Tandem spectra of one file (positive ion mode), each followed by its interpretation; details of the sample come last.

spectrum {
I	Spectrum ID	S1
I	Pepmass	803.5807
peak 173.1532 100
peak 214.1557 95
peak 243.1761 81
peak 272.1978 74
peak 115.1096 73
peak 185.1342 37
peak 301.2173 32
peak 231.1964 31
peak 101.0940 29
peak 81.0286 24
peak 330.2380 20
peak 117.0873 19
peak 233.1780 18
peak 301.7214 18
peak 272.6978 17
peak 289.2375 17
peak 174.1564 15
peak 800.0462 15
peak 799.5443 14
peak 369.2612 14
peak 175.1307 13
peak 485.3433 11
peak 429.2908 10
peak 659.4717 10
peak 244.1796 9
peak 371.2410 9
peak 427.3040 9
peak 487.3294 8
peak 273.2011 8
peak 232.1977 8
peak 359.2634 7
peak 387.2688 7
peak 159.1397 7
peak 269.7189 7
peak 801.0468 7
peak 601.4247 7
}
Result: Low-mass fragments fit 173.1532 C10H21O2+. It comes off at 575 s.

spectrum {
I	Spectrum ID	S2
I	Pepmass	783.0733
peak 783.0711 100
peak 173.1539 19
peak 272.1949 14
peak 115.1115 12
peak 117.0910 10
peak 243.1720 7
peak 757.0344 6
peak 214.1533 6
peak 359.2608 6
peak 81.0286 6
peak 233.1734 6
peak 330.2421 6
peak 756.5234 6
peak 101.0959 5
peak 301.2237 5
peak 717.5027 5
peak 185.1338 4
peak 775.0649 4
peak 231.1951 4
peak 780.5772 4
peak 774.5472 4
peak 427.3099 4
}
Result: Low-mass fragments fit 173.1539 C10H21O2+, 117.0910 C6H13O2+, 115.1115 C7H15O+, 101.0959 C6H13O+. It comes off at 564 s.

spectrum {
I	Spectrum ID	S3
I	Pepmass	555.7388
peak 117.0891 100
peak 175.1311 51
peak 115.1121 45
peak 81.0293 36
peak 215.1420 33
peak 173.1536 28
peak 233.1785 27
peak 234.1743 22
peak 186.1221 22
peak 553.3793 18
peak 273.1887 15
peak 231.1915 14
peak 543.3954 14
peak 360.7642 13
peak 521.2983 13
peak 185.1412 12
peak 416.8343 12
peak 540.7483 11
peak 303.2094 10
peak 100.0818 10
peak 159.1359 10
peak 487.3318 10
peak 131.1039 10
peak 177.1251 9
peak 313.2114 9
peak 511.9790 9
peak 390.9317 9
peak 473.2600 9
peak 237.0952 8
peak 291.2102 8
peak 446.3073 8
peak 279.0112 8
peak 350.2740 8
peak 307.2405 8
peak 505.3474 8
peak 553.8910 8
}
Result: Low-mass fragments fit 173.1536 C10H21O2+, 115.1121 C7H15O+. It comes off at 593 s.

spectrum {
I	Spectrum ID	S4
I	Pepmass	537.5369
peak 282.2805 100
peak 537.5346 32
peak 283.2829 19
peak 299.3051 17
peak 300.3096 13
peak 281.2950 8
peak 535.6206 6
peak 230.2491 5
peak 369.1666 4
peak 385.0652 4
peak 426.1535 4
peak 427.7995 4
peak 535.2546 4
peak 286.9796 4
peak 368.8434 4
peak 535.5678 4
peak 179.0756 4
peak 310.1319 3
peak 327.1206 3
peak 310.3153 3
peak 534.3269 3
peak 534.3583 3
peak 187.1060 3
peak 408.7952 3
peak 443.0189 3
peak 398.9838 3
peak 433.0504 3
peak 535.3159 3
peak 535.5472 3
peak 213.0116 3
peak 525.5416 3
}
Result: Ion formula probably C34H69N2O2+. A better scan would help confirm this. It comes off at 622 s.

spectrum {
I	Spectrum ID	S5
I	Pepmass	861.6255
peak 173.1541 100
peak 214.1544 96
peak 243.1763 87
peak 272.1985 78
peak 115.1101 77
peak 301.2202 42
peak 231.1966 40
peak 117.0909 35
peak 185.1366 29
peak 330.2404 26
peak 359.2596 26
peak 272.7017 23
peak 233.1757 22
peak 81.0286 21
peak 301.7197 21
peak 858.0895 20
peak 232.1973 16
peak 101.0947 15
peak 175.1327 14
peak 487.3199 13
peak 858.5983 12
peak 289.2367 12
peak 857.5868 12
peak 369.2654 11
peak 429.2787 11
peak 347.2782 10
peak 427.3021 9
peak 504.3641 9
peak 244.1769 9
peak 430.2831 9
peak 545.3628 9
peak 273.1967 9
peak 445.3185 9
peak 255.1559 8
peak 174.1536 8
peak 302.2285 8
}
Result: Low-mass fragments fit 173.1541 C10H21O2+, 117.0909 C6H13O2+. It comes off at 603 s.

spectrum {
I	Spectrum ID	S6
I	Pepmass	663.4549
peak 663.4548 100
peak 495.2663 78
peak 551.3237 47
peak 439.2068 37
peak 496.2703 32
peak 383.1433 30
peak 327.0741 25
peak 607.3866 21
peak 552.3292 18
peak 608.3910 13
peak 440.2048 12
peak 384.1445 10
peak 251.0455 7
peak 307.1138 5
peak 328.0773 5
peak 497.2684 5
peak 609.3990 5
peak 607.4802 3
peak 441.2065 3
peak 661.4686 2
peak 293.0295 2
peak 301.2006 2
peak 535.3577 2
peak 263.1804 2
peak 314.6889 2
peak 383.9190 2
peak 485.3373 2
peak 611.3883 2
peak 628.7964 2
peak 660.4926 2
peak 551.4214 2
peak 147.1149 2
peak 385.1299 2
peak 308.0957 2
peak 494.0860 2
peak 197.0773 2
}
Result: Composition C42H64O4P+; not identified further. A better scan would help confirm this. It comes off at 603 s.

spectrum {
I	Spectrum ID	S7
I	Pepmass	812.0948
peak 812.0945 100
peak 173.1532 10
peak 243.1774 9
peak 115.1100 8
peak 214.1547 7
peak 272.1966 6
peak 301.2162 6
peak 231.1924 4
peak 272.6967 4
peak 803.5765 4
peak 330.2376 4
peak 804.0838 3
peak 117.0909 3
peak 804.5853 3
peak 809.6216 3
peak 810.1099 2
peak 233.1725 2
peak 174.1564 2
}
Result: Low-mass fragments fit 173.1532 C10H21O2+, 117.0909 C6H13O2+. It comes off at 579 s.

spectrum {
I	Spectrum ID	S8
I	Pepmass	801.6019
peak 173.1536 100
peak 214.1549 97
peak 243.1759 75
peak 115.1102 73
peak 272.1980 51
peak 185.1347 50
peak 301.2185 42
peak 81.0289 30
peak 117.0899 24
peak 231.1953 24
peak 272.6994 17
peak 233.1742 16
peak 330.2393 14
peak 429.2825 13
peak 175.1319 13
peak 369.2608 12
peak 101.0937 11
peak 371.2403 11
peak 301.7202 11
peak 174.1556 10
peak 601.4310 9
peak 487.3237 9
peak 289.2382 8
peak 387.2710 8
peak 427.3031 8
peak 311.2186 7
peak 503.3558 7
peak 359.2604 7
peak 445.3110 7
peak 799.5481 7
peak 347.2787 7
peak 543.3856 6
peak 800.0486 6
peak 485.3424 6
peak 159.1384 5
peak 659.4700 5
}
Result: Low-mass fragments fit 173.1536 C10H21O2+, 159.1384 C9H19O2+. It comes off at 579 s.

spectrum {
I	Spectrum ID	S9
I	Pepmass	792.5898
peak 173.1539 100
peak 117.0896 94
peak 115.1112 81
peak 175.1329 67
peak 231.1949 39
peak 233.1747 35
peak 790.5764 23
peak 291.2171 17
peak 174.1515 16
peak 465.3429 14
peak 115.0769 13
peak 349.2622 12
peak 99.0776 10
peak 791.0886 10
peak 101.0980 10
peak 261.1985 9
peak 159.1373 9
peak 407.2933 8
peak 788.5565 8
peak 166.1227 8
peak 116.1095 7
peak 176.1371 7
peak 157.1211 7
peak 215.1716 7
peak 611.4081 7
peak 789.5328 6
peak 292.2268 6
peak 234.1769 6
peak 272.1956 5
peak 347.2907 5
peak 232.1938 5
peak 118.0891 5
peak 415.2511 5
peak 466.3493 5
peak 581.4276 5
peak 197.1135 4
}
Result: Low-mass fragments fit 173.1539 C10H21O2+, 166.1227 C10H16NO+. It comes off at 576 s.

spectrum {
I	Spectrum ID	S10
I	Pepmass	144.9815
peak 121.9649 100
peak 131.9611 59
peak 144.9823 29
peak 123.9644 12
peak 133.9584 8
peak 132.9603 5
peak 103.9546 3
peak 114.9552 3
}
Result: Reads as inorganic or metal-containing ion. Estimated probability 0.80. It comes off at 598 s.

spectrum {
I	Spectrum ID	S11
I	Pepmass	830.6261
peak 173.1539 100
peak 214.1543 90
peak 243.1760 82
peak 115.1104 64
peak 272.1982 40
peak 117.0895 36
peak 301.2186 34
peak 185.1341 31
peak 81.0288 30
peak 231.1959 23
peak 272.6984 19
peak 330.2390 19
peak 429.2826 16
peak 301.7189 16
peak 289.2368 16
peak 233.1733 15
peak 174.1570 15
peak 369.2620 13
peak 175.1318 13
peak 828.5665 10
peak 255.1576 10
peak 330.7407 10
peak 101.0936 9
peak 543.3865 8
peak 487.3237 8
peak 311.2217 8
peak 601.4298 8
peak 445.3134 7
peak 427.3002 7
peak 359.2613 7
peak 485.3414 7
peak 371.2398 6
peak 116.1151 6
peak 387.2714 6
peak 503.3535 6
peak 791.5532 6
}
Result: Low-mass fragments fit 173.1539 C10H21O2+. It comes off at 592 s.

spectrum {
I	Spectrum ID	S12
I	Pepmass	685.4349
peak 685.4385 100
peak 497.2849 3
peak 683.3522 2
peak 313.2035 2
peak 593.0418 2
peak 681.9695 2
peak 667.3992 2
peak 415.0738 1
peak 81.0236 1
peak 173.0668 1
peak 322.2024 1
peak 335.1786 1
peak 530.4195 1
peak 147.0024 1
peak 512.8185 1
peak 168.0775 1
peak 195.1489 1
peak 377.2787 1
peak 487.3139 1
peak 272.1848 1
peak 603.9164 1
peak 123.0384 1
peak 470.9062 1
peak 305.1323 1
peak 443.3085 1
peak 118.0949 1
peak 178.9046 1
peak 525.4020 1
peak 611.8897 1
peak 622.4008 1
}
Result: Composition C42H63NaO4P+; not identified further. This ion alone may not settle the call. It comes off at 601 s.

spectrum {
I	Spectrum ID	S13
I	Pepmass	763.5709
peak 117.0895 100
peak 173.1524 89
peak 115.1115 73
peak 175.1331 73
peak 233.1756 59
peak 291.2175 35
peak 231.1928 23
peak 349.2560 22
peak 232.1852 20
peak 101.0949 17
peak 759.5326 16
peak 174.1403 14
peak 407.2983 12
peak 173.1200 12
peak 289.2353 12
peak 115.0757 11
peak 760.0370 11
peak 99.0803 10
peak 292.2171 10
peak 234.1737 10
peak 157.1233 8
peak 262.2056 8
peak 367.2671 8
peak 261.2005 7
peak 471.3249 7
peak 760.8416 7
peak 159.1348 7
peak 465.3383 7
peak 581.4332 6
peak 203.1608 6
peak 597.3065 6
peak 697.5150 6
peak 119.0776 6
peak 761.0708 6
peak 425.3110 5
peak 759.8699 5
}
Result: Low-mass fragments fit 115.1115 C7H15O+, 115.0757 C6H11O2+, 99.0803 C6H11O+. It comes off at 561 s.

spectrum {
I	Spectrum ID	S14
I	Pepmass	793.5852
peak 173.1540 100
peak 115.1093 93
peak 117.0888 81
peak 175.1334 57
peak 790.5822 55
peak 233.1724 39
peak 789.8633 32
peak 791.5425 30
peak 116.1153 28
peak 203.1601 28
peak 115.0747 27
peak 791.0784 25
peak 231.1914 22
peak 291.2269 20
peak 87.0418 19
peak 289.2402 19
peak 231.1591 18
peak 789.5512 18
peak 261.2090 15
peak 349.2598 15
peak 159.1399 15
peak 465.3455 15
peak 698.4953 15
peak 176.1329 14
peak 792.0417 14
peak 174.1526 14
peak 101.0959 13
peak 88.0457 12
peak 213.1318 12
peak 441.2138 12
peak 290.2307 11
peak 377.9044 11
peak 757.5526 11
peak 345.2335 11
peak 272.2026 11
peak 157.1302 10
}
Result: Low-mass fragments fit 173.1540 C10H21O2+, 101.0959 C6H13O+. It comes off at 567 s.

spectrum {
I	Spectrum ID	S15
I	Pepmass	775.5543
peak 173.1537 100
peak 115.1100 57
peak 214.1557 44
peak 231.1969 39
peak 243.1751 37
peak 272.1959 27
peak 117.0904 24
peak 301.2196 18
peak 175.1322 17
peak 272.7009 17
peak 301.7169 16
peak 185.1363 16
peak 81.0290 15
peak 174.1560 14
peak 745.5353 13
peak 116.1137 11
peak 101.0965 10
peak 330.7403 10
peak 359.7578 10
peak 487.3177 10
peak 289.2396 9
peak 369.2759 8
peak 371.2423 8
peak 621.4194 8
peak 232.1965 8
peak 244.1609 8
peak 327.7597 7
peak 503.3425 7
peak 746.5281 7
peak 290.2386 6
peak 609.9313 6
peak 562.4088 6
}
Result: Low-mass fragments fit 173.1537 C10H21O2+, 101.0965 C6H13O+. It comes off at 554 s.

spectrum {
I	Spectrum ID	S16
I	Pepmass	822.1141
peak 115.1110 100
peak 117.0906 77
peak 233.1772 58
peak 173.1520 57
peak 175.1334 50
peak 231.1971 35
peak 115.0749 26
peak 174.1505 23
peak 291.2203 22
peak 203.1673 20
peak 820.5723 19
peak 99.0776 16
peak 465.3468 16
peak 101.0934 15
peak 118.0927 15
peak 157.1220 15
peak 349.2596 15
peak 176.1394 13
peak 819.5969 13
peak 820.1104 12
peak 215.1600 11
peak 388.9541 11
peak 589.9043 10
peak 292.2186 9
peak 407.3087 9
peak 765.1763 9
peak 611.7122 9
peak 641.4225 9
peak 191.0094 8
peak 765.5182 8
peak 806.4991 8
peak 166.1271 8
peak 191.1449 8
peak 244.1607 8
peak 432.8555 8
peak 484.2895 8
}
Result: Low-mass fragments fit 157.1220 C9H17O2+, 117.0906 C6H13O2+. It comes off at 589 s.
